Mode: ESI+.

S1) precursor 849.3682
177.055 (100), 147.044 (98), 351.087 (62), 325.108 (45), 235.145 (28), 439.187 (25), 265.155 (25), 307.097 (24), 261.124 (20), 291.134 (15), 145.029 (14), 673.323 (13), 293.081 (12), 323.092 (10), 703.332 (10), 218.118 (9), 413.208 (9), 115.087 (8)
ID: Likely formula C47H52N4O11 ([M+H]+, ion C47H53N4O11+). (p = 0.83). Eluted at 6.5 min.
Annotated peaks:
- 673.323 = C37H45N4O8+
- 439.187 = C24H27N2O6+
- 413.208 = C23H29N2O5+
- 307.097 = C19H15O4+
- 291.134 = C15H19N2O4+
- 265.155 = C14H21N2O3+
- 261.124 = C14H17N2O3+
- 235.145 = C13H19N2O2+
- 218.118 = C13H16NO2+
- 177.055 = C10H9O3+
- 147.044 = C9H7O2+
- 145.029 = C9H5O2+
- 115.087 = C5H11N2O+

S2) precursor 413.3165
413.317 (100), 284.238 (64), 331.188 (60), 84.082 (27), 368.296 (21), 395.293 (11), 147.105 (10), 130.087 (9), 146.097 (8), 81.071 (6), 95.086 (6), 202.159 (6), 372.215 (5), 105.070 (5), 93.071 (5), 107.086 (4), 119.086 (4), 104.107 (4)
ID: Mass differences fit CH3NO to 368.296. Fragments with one fitting formula: 146.097 C10H12N+, 130.087 C6H12NO2+, 119.086 C9H11+, 107.086 C8H11+, 105.070 C8H9+, 104.107 C5H14NO+, 95.086 C7H11+, 93.071 C7H9+, 84.082 C5H10N+, 81.071 C6H9+. Eluted at 6.5 min.

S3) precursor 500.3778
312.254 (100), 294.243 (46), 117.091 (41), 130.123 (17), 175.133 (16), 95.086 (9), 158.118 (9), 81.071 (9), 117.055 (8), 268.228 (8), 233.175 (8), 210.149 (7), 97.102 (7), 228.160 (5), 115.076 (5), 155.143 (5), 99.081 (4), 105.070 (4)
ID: Tentative composition C24H54NO9+. This scan alone may not settle the call. Eluted at 6.5 min.

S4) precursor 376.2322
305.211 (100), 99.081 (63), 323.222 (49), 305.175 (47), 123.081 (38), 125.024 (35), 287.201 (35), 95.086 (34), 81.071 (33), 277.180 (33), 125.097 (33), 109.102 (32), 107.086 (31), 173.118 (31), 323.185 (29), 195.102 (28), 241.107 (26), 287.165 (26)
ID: Tentative composition C18H34NO7+. This ion alone may not settle the call. (p = 0.53). Eluted at 6.5 min.
Annotated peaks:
- 323.185 = C18H27O5+
- 305.175 = C18H25O4+
- 287.165 = C18H23O3+
- 277.180 = C17H25O3+
- 195.102 = C11H15O3+
- 173.118 = C9H17O3+
- 125.097 = C8H13O+
- 125.024 = C6H5O3+
- 123.081 = C8H11O+
- 109.102 = C8H13+
- 107.086 = C8H11+
- 99.081 = C6H11O+
- 95.086 = C7H11+
- 81.071 = C6H9+

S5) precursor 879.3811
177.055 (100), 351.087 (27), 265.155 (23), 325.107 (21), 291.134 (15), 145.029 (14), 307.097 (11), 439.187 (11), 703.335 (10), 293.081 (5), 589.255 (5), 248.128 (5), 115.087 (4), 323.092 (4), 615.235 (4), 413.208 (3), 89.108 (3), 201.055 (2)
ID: Likely formula C48H54N4O12 ([M+H]+, ion C48H55N4O12+). (p = 0.88). Eluted at 6.5 min.
Annotated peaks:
- 703.335 = C38H47N4O9+
- 439.187 = C24H27N2O6+
- 325.107 = C19H17O5+
- 307.097 = C19H15O4+
- 293.081 = C18H13O4+
- 291.134 = C15H19N2O4+
- 265.155 = C14H21N2O3+
- 248.128 = C14H18NO3+
- 177.055 = C10H9O3+
- 145.029 = C9H5O2+
- 115.087 = C5H11N2O+

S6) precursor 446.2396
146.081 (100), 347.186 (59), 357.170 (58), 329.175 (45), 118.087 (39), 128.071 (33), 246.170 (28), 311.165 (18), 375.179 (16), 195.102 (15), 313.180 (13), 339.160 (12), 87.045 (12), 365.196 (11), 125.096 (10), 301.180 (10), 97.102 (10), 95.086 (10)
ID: Ranked ion formulas (unconfirmed): C21H36NO9+ (score 0.83, explains 96%). If C21H36NO9+: assigned ions: 375.179 C21H27O6+, 365.196 C20H29O6+, 357.170 C21H25O5+, 347.186 C20H27O5+, 329.175 C20H25O4+, 313.180 C20H25O3+, 311.165 C20H23O3+, 301.180 C19H25O3+, 246.170 C12H24NO4+, 195.102 C11H15O3+, 125.096 C8H13O+, 97.102 C7H13+, 95.086 C7H11+, 87.045 C4H7O2+. Eluted at 6.5 min.

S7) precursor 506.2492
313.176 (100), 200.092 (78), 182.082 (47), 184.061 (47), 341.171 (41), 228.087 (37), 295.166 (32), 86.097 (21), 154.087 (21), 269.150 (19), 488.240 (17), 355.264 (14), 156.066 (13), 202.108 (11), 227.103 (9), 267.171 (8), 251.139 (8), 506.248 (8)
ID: Mass differences fit H2O to 488.240. Fragments with one fitting formula: 86.097 C5H12N+. Ranked ion formulas (unconfirmed): C25H36N3O8+ (score 0.30, explains 100%). Eluted at 6.6 min.

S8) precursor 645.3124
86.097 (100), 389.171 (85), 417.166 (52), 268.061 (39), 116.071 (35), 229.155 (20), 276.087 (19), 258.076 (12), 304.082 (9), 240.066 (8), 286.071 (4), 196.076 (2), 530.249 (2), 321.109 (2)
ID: Fragments with one fitting formula: 116.071 C5H10NO2+, 86.097 C5H12N+. Eluted at 6.6 min.

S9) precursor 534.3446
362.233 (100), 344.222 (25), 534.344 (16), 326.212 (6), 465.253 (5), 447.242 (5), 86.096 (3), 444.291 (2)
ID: Unknown. Eluted at 6.6 min.

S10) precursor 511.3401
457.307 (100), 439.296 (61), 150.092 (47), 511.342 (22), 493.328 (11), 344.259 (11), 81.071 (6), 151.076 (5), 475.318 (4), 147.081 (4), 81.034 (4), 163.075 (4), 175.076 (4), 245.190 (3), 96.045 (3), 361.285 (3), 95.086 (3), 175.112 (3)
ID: Likely formula C27H46N2O7 ([M+H]+, ion C27H47N2O7+). (p = 0.78). Eluted at 6.6 min.
Annotated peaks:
- 511.342 = C27H47N2O7+ (precursor)
- 493.328 = C27H45N2O6+
- 457.307 = C27H41N2O4+
- 439.296 = C27H39N2O3+
- 344.259 = C22H34NO2+
- 151.076 = C9H11O2+
- 150.092 = C9H12NO+
- 81.071 = C6H9+

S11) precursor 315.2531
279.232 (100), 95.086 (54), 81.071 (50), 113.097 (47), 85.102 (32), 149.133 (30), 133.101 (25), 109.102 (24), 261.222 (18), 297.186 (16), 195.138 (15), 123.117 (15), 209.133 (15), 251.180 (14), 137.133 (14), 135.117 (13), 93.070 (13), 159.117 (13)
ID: Likely formula C18H34O4 ([M+H]+, ion C18H35O4+). Likely class: Fatty Acyls. (p = 0.90). Eluted at 6.7 min.
Annotated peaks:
- 279.232 = C18H31O2+
- 261.222 = C18H29O+
- 159.117 = C12H15+
- 149.133 = C11H17+
- 137.133 = C10H17+
- 135.117 = C10H15+
- 133.101 = C10H13+
- 123.117 = C9H15+
- 113.097 = C7H13O+
- 109.102 = C8H13+
- 95.086 = C7H11+
- 93.070 = C7H9+
- 85.102 = C6H13+
- 81.071 = C6H9+

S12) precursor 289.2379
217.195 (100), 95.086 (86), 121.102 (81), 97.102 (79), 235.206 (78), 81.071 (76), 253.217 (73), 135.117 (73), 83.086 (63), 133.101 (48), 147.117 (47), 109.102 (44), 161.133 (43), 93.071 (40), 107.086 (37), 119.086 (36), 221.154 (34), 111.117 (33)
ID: Likely formula C16H32O4 ([M+H]+, ion C16H33O4+). Likely class: Fatty Acyls. (p = 0.98). Eluted at 6.7 min.
Structure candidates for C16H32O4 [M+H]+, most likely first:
- 10,16-dihydroxyhexadecanoic acid, O=C(O)CCCCCCCCC(O)CCCCCCO 0.13
- 9,16-dihydroxy-palmitic acid, O=C(O)CCCCCCCC(O)CCCCCCCO 0.05
- 11,16-dihydroxyhexadecanoic acid, O=C(O)CCCCCCCCCC(O)CCCCCO 0.03
- other 0.79
Annotated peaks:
- 253.217 = C16H29O2+
- 235.206 = C16H27O+
- 217.195 = C16H25+
- 147.117 = C11H15+
- 135.117 = C10H15+
- 133.101 = C10H13+
- 121.102 = C9H13+
- 119.086 = C9H11+
- 111.117 = C8H15+
- 109.102 = C8H13+
- 107.086 = C8H11+
- 97.102 = C7H13+
- 95.086 = C7H11+
- 93.071 = C7H9+
- 83.086 = C6H11+
- 81.071 = C6H9+

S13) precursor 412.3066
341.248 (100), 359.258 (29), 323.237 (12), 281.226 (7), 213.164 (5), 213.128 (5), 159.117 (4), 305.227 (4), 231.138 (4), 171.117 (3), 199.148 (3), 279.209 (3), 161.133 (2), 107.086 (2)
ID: Tentatively Norcholic acid, CC(CC(=O)O)C1CCC2C3C(O)CC4CC(O)CCC4(C)C3CC(O)C12C (C23H38O5, [M+NH4]+). Likely class: Steroids and steroid derivatives. (p = 0.53). Eluted at 6.7 min.
Structure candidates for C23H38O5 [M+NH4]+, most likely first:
- Norcholic acid, CC(CC(=O)O)C1CCC2C3C(O)CC4CC(O)CCC4(C)C3CC(O)C12C 0.53
- CC(CCC(=O)O)C1CCC2C1C(O)CC1C2C(O)CC2CC(O)CCC21C 0.08
- CC(CCC(=O)O)C1CCC2C3C(O)CC4CC(O)CCC4C3CC(O)C12C 0.05
- Noravicholic acid, CC(CC(=O)O)C1C(O)CC2C3C(O)CC4CC(O)CCC4(C)C3CCC21C 0.04
- CC(CCC(=O)O)C1C(O)CC2C1CCC1C2C(O)CC2CC(O)CCC21C 0.04
- other 0.26
Annotated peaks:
- 359.258 = C23H35O3+
- 341.248 = C23H33O2+
- 323.237 = C23H31O+
- 281.226 = C21H29+
- 213.164 = C16H21+
- 213.128 = C15H17O+
- 159.117 = C12H15+

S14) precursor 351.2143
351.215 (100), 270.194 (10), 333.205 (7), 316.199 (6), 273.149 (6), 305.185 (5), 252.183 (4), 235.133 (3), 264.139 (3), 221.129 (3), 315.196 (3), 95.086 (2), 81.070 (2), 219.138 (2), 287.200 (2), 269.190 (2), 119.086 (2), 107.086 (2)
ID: Ion formula C18H32NaO5+; adduct and structure open. This ion alone may not settle the call. Eluted at 6.7 min.

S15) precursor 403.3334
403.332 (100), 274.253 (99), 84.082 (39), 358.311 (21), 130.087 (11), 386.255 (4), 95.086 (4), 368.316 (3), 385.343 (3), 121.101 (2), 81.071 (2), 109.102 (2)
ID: Fragments with one fitting formula: 130.087 C6H12NO2+, 84.082 C5H10N+. Ranked ion formulas (unconfirmed): C25H43N2O2+ (score 0.32, explains 83%). Eluted at 6.7 min.

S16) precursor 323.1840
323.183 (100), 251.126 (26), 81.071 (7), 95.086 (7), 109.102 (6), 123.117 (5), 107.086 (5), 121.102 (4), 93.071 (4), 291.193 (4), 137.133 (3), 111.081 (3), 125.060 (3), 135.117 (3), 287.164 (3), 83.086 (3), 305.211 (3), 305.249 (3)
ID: Likely formula C16H28O5 ([M+Na]+, ion C16H28NaO5+). This ion alone may not settle the call. (p = 0.83). Eluted at 6.7 min.
Annotated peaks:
- 323.183 = C16H28NaO5+ (precursor)
- 251.126 = C12H20NaO4+
- 137.133 = C10H17+
- 135.117 = C10H15+
- 125.060 = C7H9O2+
- 123.117 = C9H15+
- 121.102 = C9H13+
- 111.081 = C7H11O+
- 109.102 = C8H13+
- 107.086 = C8H11+
- 95.086 = C7H11+
- 93.071 = C7H9+
- 83.086 = C6H11+
- 81.071 = C6H9+

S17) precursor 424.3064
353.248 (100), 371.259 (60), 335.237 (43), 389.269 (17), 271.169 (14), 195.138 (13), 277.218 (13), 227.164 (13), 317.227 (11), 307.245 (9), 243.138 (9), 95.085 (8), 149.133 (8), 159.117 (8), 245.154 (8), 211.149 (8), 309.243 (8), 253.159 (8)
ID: Likely CC(CCC(=O)O)C1CCC2C3C(=O)C(O)C4CC(O)CCC4(C)C3CCC12C or a close isomer (C24H38O5, [M+NH4]+). Likely class: Steroids and steroid derivatives. (p = 0.72). Eluted at 6.8 min.
Structure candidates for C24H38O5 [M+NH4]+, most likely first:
- CC(CCC(=O)O)C1CCC2C3C(=O)C(O)C4CC(O)CCC4(C)C3CCC12C 0.14
- other 0.86
Annotated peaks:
- 389.269 = C24H37O4+
- 371.259 = C24H35O3+
- 353.248 = C24H33O2+
- 335.237 = C24H31O+
- 309.243 = C19H33O3+
- 277.218 = C18H29O2+
- 227.164 = C13H23O3+
- 211.149 = C16H19+
- 195.138 = C12H19O2+
- 159.117 = C12H15+
- 149.133 = C11H17+
- 95.085 = C7H11+

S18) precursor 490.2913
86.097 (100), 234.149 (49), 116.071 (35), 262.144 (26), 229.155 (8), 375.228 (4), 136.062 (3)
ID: Likely formula C26H39N3O6 ([M+H]+, ion C26H40N3O6+). Likely class: Carboxylic acids and derivatives. (p = 0.85). Eluted at 6.8 min.
Annotated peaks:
- 262.144 = C15H20NO3+
- 234.149 = C14H20NO2+
- 229.155 = C11H21N2O3+
- 116.071 = C5H10NO2+
- 86.097 = C5H12N+

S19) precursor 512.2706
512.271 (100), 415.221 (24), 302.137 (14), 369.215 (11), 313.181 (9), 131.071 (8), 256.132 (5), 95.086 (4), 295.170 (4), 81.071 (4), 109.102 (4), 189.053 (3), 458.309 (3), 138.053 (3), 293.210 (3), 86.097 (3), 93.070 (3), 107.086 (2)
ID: Fragments with one fitting formula: 131.071 C6H11O3+, 109.102 C8H13+, 107.086 C8H11+, 95.086 C7H11+, 93.070 C7H9+, 86.097 C5H12N+, 81.071 C6H9+. Eluted at 6.8 min.

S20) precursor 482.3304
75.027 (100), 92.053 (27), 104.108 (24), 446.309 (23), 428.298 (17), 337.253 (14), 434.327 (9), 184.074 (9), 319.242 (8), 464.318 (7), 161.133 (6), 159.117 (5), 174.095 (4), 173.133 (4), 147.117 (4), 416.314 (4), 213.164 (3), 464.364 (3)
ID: Tentatively CSCCNC(=O)CCC(C)C1CCC2C3C(O)C(O)C4CC(O)CCC4(C)C3CCC12C (C27H47NO4S, [M+H]+). Likely class: Steroids and steroid derivatives. (p = 0.57). Eluted at 6.8 min.
Structure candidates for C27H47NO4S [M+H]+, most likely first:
- CSCCNC(=O)CCC(C)C1CCC2C3C(O)C(O)C4CC(O)CCC4(C)C3CCC12C 0.57
- CSCCNC(=O)CCC(C)C1CCC2C3C(O)CC4CC(O)CCC4(C)C3CC(O)C12C 0.17
- other 0.26
Annotated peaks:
- 446.309 = C27H44NO2S+
- 434.327 = C26H44NO4+
- 428.298 = C27H42NOS+
- 337.253 = C24H33O+
- 319.242 = C24H31+
- 174.095 = C8H16NOS+
- 173.133 = C13H17+
- 161.133 = C12H17+
- 159.117 = C12H15+
- 104.108 = C5H14NO+
- 92.053 = C3H10NS+
- 75.027 = C3H7S+

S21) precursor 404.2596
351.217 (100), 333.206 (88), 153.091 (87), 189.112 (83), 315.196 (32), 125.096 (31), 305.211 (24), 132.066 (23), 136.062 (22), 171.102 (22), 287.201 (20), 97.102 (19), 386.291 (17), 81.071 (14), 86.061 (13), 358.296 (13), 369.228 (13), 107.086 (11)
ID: Fragments with one fitting formula: 132.066 C5H10NO3+, 125.096 C8H13O+, 107.086 C8H11+, 97.102 C7H13+, 86.061 C4H8NO+, 81.071 C6H9+. Eluted at 6.9 min.

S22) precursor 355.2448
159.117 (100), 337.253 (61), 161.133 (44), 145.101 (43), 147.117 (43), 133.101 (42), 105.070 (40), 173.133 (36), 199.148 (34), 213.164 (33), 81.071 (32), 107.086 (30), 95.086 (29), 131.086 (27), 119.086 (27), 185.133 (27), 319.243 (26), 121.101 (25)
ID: Fragments with one fitting formula: 173.133 C13H17+, 161.133 C12H17+, 159.117 C12H15+, 147.117 C11H15+, 145.101 C11H13+, 133.101 C10H13+, 131.086 C10H11+, 121.101 C9H13+, 119.086 C9H11+, 107.086 C8H11+, 105.070 C8H9+, 95.086 C7H11+, 81.071 C6H9+. Eluted at 6.9 min.

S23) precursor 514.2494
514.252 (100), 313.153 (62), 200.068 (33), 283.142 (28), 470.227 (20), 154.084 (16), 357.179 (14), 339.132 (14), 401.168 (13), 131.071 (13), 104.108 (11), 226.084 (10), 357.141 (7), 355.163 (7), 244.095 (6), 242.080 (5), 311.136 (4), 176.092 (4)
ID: Fragments with one fitting formula: 131.071 C6H11O3+, 104.108 C5H14NO+. Eluted at 6.9 min.

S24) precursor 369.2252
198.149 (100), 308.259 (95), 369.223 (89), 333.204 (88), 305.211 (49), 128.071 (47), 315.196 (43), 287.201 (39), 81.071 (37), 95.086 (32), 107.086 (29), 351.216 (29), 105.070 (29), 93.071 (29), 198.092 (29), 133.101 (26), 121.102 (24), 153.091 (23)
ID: Mass differences fit H2O to 351.216, 2 H2O to 333.204. Fragments with one fitting formula: 133.101 C10H13+, 128.071 C6H10NO2+, 121.102 C9H13+, 107.086 C8H11+, 105.070 C8H9+, 95.086 C7H11+, 93.071 C7H9+, 81.071 C6H9+. Eluted at 7.0 min.

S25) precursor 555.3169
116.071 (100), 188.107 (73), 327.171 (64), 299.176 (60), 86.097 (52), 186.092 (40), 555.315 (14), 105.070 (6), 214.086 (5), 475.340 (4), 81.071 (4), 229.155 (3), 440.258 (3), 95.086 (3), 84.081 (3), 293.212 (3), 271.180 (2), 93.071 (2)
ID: Fragments with one fitting formula: 116.071 C5H10NO2+, 105.070 C8H9+, 86.097 C5H12N+. Eluted at 7.0 min.

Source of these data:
Organism: Mus musculus
MS platform: Q Exactive
Study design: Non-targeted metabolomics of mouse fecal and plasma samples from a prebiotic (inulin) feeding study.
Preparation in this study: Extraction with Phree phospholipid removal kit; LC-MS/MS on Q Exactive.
Material: feces
Treatment: inulin prebiotic
Extract: Phree phospholipid removal kit
Title: Plasma and Fecal Samples
